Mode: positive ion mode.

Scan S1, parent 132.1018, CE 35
Masse 58.0659, Int. 4 <C3H8N+ dimethyliminium>; Masse 59.0737, Int. 2; Masse 60.0815, Int. 3 <C3H10N+ protonated trimethylamine>; Masse 73.0291, Int. 2 <C3H5O2+>; Masse 132.1019, Int. 100 <precursor>
Annotation: Likely Beta-alanine betaine, C[N+](C)(C)CCC(=O)[O-] or a close isomer (C6H13NO2, [M+H]+). Class: Organonitrogen compounds. (p = 0.76). Retention time: 602 s.
Possible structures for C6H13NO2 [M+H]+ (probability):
  Beta-alanine betaine, C[N+](C)(C)CCC(=O)[O-]: 0.76
  none of these: 0.24

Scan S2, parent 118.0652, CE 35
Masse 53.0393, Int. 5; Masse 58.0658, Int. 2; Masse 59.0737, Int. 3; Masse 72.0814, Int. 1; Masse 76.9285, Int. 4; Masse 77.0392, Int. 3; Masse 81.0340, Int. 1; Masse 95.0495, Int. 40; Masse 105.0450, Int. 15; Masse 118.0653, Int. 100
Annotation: Best ion formula, uncertain: C8H8N+. Retention time: 602 s.

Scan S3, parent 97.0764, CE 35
Masse 56.0501, Int. 1 <C3H6N+>; Masse 56.9655, Int. 2; Masse 68.0501, Int. 3 <C4H6N+>; Masse 69.0456, Int. 1 <C3H5N2+>; Masse 70.0659, Int. 7 <C4H8N+>; Masse 78.9276, Int. 1; Masse 78.9541, Int. 1; Masse 86.8754, Int. 1; Masse 94.8565, Int. 1; Masse 97.0765, Int. 100 <precursor>
Annotation: Best ion formula, uncertain: C5H9N2+. (p = 0.81). Retention time: 603 s.

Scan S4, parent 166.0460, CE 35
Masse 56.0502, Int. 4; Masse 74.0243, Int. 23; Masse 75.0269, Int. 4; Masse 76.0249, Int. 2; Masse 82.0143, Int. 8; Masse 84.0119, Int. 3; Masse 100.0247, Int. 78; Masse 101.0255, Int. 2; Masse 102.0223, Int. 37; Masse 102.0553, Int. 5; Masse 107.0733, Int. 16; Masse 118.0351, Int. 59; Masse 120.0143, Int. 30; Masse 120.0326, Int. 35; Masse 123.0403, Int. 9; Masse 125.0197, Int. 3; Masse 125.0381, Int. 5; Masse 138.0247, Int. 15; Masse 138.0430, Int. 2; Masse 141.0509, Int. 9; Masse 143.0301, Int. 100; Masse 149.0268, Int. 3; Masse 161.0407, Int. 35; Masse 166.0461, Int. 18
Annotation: Probably not a sample metabolite as such: magnesium adduct ion, MgC5H8N3O2+. (p = 0.85) The spectrum may be mixed. Retention time: 605 s.

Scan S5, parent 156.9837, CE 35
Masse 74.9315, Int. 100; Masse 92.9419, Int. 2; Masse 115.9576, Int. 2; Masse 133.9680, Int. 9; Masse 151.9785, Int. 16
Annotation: Reads as inorganic or metal-containing ion. (p = 0.80). Retention time: 608 s.

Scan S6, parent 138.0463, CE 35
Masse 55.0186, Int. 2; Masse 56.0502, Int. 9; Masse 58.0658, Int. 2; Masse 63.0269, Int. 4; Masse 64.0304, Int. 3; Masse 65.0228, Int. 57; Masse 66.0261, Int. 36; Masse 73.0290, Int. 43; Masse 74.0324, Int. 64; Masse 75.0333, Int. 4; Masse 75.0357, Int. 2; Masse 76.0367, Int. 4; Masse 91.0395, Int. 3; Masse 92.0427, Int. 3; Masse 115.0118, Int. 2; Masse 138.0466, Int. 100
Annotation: Unknown. Retention time: 609 s.

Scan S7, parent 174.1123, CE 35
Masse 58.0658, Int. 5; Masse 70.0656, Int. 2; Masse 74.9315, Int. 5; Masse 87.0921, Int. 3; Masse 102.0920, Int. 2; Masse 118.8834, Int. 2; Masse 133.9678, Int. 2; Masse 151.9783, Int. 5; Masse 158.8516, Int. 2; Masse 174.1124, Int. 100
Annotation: Best ion formula, uncertain: C8H16NO3+. Retention time: 611 s.

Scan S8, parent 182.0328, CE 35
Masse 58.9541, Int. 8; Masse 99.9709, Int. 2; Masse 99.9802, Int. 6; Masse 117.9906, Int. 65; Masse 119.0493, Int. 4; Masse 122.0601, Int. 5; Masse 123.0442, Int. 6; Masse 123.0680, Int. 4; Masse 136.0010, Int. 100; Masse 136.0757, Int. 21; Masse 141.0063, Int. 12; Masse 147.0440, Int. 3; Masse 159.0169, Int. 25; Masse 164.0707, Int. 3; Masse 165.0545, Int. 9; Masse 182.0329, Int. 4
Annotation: No annotation. Retention time: 611 s.

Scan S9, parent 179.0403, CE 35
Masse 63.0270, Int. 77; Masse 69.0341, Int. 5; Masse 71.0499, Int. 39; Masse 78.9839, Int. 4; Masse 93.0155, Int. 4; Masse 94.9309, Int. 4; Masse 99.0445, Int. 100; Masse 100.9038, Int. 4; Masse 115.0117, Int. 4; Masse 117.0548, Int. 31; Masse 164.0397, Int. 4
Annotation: Not annotated. Retention time: 614 s.

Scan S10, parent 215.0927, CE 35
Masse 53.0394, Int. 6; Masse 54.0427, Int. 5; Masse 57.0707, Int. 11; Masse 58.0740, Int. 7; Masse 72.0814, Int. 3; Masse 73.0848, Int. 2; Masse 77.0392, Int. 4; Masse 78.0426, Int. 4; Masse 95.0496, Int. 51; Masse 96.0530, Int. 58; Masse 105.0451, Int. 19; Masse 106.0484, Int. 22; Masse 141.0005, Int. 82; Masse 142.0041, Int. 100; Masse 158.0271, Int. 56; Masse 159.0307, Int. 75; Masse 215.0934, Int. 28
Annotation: Losses from the precursor: C4H8 to 159.0307. By mass alone: 105.0451 C6H5N2+, 95.0496 C6H7O+. Retention time: 615 s.

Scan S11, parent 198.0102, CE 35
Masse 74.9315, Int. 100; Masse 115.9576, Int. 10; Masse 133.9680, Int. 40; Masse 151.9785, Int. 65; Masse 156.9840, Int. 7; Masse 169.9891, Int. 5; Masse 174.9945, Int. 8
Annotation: Reads as inorganic or metal-containing ion. (p = 0.80). Retention time: 617 s.

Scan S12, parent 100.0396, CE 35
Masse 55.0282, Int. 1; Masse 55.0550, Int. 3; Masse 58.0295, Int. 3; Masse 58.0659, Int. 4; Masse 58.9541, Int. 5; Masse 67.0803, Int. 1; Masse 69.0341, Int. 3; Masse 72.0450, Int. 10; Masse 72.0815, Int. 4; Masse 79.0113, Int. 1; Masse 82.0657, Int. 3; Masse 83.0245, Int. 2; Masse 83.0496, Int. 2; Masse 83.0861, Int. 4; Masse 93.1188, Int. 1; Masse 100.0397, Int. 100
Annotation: Ion formula C4H6NO2+; adduct and structure open. May be an in-source fragment. The spectrum may be mixed. Retention time: 623 s.

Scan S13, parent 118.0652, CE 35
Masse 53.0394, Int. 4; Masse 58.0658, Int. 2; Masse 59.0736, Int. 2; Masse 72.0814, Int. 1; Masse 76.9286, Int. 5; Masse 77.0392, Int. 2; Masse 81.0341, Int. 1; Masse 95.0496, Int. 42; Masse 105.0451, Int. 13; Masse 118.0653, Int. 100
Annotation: Best ion formula, uncertain: C8H8N+. Retention time: 624 s.

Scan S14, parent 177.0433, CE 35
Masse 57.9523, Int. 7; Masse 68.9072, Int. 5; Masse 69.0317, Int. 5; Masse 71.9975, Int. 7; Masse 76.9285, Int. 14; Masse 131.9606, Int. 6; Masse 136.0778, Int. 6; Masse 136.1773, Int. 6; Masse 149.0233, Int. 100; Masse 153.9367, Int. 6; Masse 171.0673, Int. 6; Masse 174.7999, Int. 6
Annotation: By mass alone: 149.0233 C8H5O3+. Retention time: 627 s.

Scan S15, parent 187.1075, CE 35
Masse 58.0659, Int. 7 <C3H8N+>; Masse 59.0737, Int. 3; Masse 187.1076, Int. 100 <precursor>
Annotation: C8H15N2O3+; most likely C8H15N2O3 as [M]+. No structure assigned. (p = 0.84). Retention time: 628 s.
Possible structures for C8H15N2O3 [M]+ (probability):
  C[N+](C)(C)N1C(=O)CCC1C(=O)O (in silico): 0.17
  none of these: 0.83

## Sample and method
Instrument: Q Exactive
Preparation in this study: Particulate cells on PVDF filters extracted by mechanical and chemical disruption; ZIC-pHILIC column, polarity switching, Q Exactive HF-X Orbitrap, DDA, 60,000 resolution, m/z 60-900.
Method: HILIC positive mode DDA
Run type: pooled QC
This injection: material: Marine particulate matter; chromatography: HILIC; SeQuant ZIC- pHILIC (150 x 2.1mm,5um)
Title: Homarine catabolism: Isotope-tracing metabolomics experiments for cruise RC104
